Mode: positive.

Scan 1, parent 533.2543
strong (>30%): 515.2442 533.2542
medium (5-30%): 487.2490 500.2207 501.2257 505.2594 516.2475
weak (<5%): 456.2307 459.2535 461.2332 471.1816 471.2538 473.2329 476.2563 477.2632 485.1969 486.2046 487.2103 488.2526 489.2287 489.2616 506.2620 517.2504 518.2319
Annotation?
Tentative composition C33H33N4O3+. (p = 0.60). Eluted at 1014 s.
Peaks:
- 471.2538 = C32H31N4+ (CH2O3 lost)
- 487.2490 = C32H31N4O+ (CH2O2 lost)
- 500.2207 = C32H28N4O2+•
- 505.2594 = C32H33N4O2+ (CO lost)
- 515.2442 = C33H31N4O2+ (H2O lost)
- 533.2542 = C33H33N4O3+ precursor

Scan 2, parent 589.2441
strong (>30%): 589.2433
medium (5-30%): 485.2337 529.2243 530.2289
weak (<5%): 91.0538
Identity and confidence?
Tentative composition C35H33N4O5+. (p = 0.56). Eluted at 1011 s.
Peaks:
- 91.0538 = C7H7+
- 529.2243 = C33H29N4O3+ (C2H4O2 lost)
- 589.2433 = C35H33N4O5+ precursor
Possible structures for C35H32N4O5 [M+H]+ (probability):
- 0.18 C=Cc1c(C)c2[nH]c1=CC1=NC(=CC3=C(C)C4=C(O)C(C(=O)OC)C(=C5N=C(C=2)C(C)=C5C=CC(=O)O)C4=N3)C(CC)=C1C
- 0.07 C=CC1=C(C)C2=CC3=NC(=CC4=NC(=CC5=NC(=CC1=N2)C(C)=C5CCC(=O)O)C(CCC(=O)O)=C4C)C(C)=C3C=CC=O (in silico)
- 0.75 not listed

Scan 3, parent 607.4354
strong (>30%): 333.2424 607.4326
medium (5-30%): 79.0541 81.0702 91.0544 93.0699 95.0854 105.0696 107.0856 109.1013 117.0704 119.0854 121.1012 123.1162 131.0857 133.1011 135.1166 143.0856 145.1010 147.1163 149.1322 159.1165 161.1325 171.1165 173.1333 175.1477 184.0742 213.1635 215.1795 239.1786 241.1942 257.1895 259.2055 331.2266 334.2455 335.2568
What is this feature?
Tentative composition C39H59O5+. Eluted at 1021 s.
Peaks:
- 79.0541 = C6H7+
- 81.0702 = C6H9+
- 91.0544 = C7H7+
- 93.0699 = C7H9+
- 95.0854 = C7H11+
- 105.0696 = C8H9+
- 107.0856 = C8H11+
- 109.1013 = C8H13+
- 117.0704 = C9H9+
- 119.0854 = C9H11+
- 121.1012 = C9H13+
- 123.1162 = C9H15+
- 131.0857 = C10H11+
- 133.1011 = C10H13+
- 135.1166 = C10H15+
- 143.0856 = C11H11+
- 145.1010 = C11H13+
- 147.1163 = C11H15+
- 149.1322 = C11H17+
- 159.1165 = C12H15+
- 161.1325 = C12H17+
- 171.1165 = C13H15+
- 173.1333 = C13H17+
- 175.1477 = C13H19+
- 213.1635 = C16H21+
- 215.1795 = C16H23+
- 239.1786 = C18H23+
- 241.1942 = C18H25+
- 257.1895 = C18H25O+
- 259.2055 = C18H27O+
- 331.2266 = C21H31O3+
- 333.2424 = C21H33O3+
- 335.2568 = C21H35O3+
- 607.4326 = C39H59O5+ precursor

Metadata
Organism or sample type: Orbicella faveolata
MS platform: impact II
Preparation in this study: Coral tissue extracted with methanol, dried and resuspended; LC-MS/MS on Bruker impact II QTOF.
Setting: ECA
Health: healthy (SCTLD absent)
Time: Winter
Material: coral tissue extract
Treatment: epoxy
Project: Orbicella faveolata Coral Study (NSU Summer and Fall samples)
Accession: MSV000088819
